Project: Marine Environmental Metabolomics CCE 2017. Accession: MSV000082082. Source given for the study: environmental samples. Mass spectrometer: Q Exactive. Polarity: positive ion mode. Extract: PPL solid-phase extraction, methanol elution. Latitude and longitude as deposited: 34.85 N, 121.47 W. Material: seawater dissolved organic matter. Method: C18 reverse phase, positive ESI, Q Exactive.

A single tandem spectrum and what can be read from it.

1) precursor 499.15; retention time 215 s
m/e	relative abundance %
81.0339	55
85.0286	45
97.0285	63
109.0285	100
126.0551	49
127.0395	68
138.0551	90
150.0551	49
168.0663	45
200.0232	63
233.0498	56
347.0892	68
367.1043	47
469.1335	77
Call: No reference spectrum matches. Formula: undetermined. Low-mass fragments fit 168.0663 C8H10NO3+, 138.0551 C7H8NO2+, 127.0395 C6H7O3+, 126.0551 C6H8NO2+, 109.0285 C6H5O2+, 97.0285 C5H5O2+, 85.0286 C4H5O2+, 81.0339 C5H5O+.
